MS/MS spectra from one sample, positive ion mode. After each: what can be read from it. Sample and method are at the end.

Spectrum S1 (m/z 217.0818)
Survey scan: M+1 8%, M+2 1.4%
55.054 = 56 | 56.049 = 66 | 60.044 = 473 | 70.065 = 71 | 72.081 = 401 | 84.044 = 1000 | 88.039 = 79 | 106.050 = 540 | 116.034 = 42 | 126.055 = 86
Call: Tentatively O=C1CCC(C(=O)NC(CO)C(=O)O)N1 or a related isomer (C8H12N2O5, [M+H]+). Class: Carboxylic acids and derivatives. Observed at 482 s. Collision energy 50.
Candidates, with the chance of each: 0.35 O=C1CCC(C(=O)NC(CO)C(=O)O)N1 as [M+H]+ | 0.09 H-glu-ser-oh, NC(CCC(=O)O)C(=O)NC(CO)C(=O)O as [M+H-H2O]+ | 0.56 not listed

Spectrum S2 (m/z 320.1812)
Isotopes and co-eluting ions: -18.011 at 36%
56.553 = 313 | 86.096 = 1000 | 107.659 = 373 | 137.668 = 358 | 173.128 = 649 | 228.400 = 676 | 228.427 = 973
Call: Tentative composition C13H26N3O6+. Much of the strong signal is not assigned to this ion. Observed at 481 s. Collision energy 50.

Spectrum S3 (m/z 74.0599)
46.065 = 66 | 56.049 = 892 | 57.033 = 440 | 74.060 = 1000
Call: Precursor loses NH3 to 57.033, H2O to 56.049. Ion C3H8NO+, likely [M+H]+ of C3H7NO; structure open. Observed at 483 s. Collision energy 50.
Candidates for C3H7NO [M+H]+, with the chance of each: 0.39 Aminoacetone, CC(=O)CN | 0.09 Propanamide, CCC(N)=O | 0.03 2-aminoprop-2-en-1-ol, C=C(N)CO | 0.49 not listed

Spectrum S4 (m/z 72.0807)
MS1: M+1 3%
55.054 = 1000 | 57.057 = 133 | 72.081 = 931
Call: Precursor loses NH3 to 55.054. Composition C4H10N+; not identified further. May be an in-source fragment. Observed at 484 s. Collision energy 50.

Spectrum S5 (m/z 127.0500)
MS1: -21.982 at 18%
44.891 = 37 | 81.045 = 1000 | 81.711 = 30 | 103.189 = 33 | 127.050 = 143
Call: Precursor loses CH2O2 to 81.045. Ion C5H7N2O2+, likely [M+H]+ of C5H6N2O2; structure open. A better scan would help confirm this. Observed at 486 s. Collision energy 50.
Candidates for C5H6N2O2 [M+H]+, with the chance of each: 0.33 4-imidazoleacetic acid, O=C(O)Cc1cnc[nH]1 | 0.11 1-Imidazoleacetic acid, O=C(O)Cn1ccnc1 | 0.56 not listed

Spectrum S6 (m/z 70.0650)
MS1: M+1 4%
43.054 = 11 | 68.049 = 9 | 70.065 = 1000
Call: Precursor loses HCN to 43.054. Composition C4H8N+; not identified further. May be an in-source fragment. Observed at 484 s. Collision energy 50.

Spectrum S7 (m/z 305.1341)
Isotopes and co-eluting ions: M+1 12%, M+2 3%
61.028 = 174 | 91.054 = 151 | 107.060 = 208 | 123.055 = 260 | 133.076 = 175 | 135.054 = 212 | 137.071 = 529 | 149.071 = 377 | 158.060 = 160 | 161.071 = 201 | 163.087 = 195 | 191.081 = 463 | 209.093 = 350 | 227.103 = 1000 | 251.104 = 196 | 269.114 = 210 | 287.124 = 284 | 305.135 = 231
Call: Precursor loses H2O to 287.124, 2 H2O to 269.114. [M+H]+ of C12H20N2O7; probably Deoxyfructosazine, OCC(O)C(O)Cc1cnc(C(O)C(O)C(O)CO)cn1 or a near isomer. Class: Diazines. Observed at 484 s. Collision energy 50.
Candidates for C12H20N2O7 [M+H]+, with the chance of each: 0.31 Deoxyfructosazine, OCC(O)C(O)Cc1cnc(C(O)C(O)C(O)CO)cn1 | 0.11 OCC(O)C(O)Cc1cncc(C(O)C(O)C(O)CO)n1 | 0.58 not listed

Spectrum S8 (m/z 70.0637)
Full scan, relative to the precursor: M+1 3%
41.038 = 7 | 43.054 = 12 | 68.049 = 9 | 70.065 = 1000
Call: Tentative composition C4H8N+. Observed at 482 s. Collision energy 50.

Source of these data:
MS platform: Thermo Orbitrap Exploris 240
This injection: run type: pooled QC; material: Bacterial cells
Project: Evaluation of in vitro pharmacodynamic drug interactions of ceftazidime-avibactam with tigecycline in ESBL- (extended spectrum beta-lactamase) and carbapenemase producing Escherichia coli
